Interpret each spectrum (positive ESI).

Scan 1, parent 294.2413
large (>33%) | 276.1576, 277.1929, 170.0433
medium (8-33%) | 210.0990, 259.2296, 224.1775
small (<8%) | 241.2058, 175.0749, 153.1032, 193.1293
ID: Best ion formula, uncertain: C18H32NO2+. Much of the strong signal is not assigned to this ion. RT = 12.9 min

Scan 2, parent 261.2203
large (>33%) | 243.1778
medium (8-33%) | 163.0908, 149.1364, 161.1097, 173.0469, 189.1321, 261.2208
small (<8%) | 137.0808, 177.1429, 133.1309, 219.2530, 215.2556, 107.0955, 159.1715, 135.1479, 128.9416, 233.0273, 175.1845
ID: Composition C18H29O+; not identified further. A better scan would help confirm this. Much of the strong signal is not assigned to this ion. RT = 12.9 min

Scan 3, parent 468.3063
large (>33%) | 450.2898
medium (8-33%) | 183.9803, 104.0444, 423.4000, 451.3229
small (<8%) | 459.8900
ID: Composition C22H47NO7P+; not identified further. A better scan would help confirm this. RT = 13.0 min

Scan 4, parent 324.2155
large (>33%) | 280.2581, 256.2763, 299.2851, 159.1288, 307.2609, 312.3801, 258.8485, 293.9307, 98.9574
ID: Best ion formula, uncertain: C18H30NO4+. RT = 13.1 min

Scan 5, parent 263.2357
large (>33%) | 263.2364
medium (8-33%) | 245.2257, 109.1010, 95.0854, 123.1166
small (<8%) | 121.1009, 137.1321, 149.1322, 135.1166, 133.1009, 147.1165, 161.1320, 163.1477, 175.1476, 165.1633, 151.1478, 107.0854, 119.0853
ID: Composition C18H31O+; not identified further. Likely class: Fatty Acyls. RT = 13.2 min.
Peak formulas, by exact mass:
263.2364 = C18H31O+ (precursor)
245.2257 = C18H29+
175.1476 = C13H19+
165.1633 = C12H21+
163.1477 = C12H19+
161.1320 = C12H17+
151.1478 = C11H19+
149.1322 = C11H17+
147.1165 = C11H15+
137.1321 = C10H17+
135.1166 = C10H15+
133.1009 = C10H13+
123.1166 = C9H15+
121.1009 = C9H13+
119.0853 = C9H11+
109.1010 = C8H13+
107.0854 = C8H11+
95.0854 = C7H11+

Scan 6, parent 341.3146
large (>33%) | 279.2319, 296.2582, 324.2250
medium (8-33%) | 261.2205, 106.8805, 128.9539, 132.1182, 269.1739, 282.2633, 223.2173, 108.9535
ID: Best ion formula, uncertain: C20H41N2O2+. A better scan would help confirm this. RT = 13.2 min

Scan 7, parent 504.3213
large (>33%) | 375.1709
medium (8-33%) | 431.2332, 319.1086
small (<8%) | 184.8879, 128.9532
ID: Likely formula C29H43O4P ([M+NH4]+, ion C29H47NO4P+). RT = 13.2 min.
Peak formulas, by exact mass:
431.2332 = C25H36O4P+
375.1709 = C21H28O4P+
319.1086 = C17H20O4P+
Ranked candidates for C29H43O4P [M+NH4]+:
CC(C)(C)c1cc2c(c(C(C)(C)C)c1)OP(=O)(O)Oc1c(cc(C(C)(C)C)cc1C(C)(C)C)C2: 0.49
other: 0.51

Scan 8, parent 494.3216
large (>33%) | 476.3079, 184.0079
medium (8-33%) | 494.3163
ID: Best ion formula, uncertain: C24H49NO7P+. A better scan would help confirm this. RT = 13.3 min

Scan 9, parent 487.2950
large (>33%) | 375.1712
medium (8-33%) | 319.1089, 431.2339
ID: Tentatively CC(C)(C)c1cc2c(c(C(C)(C)C)c1)OP(=O)(O)Oc1c(cc(C(C)(C)C)cc1C(C)(C)C)C2 (C29H43O4P, [M+H]+). Likely class: Organic phosphoric acids and derivatives. RT = 13.3 min.
Peak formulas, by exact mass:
431.2339 = C25H36O4P+
375.1712 = C21H28O4P+
319.1089 = C17H20O4P+
Ranked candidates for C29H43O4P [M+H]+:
CC(C)(C)c1cc2c(c(C(C)(C)C)c1)OP(=O)(O)Oc1c(cc(C(C)(C)C)cc1C(C)(C)C)C2: 0.54
CC(C)(C)c1ccc2c(C(C)(C)C)c1Cc1c(C(C)(C)C)ccc(c1C(C)(C)C)OP(=O)(O)O2: 0.04
COP1(=O)Oc2c(cc(C(C)(C)C)cc2C(C)(C)C)-c2cc(C(C)(C)C)cc(C(C)(C)C)c2O1: 0.04
CC(C)(C)c1cc2c(c(C(C)(C)C)c1)Cc1c(cc(C(C)(C)C)cc1C(C)(C)C)OP(=O)(O)O2: 0.04
other: 0.34

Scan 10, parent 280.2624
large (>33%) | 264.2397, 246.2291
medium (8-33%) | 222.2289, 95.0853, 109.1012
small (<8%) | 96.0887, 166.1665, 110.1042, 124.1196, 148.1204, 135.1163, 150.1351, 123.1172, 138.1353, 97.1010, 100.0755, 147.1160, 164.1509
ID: Composition C18H34NO+; not identified further. A better scan would help confirm this. Much of the strong signal is not assigned to this ion. RT = 13.3 min

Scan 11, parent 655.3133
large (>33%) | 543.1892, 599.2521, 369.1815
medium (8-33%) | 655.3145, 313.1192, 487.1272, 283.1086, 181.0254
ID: Precursor loses C4H8 to 599.2521. Ranked ion formulas (unconfirmed): C33H53O9P2+ 0.29; C40H44N2NaO5+ 0.21. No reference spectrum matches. RT = 13.4 min

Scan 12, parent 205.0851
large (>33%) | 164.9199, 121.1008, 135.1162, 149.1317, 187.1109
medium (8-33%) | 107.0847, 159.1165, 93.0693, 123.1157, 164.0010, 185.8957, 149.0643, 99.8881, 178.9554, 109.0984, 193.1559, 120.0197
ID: Composition C12H13O3+; not identified further. A better scan would help confirm this. RT = 13.4 min

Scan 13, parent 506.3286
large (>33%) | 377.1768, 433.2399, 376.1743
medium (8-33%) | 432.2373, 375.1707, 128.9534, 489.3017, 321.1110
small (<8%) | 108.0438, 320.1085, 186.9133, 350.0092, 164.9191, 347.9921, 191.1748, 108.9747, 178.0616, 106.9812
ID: Best ion formula, uncertain: C29H47NO4P+. What was isolated is the M+2 isotope of that ion. RT = 13.4 min

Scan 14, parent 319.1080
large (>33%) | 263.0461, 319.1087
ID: Best ion formula, uncertain: C16H16FN2O4+. A better scan would help confirm this. RT = 13.8 min.
Peak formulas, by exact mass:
319.1087 = C16H16FN2O4+ (precursor)
263.0461 = C12H8FN2O4+

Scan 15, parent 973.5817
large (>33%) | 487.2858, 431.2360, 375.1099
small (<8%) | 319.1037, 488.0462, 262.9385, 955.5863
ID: Best ion formula, uncertain: C58H87O8P2+. A better scan would help confirm this. RT = 13.8 min

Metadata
Species: Mus musculus
Mass spectrometer: LTQ Orbitrap Velos
Extract: MPLEx chloroform/methanol, lipid phase
Material: brain cortex
Strain: C57BL/6J
Time: 2 days
Treatment: mock (PBS)
Method: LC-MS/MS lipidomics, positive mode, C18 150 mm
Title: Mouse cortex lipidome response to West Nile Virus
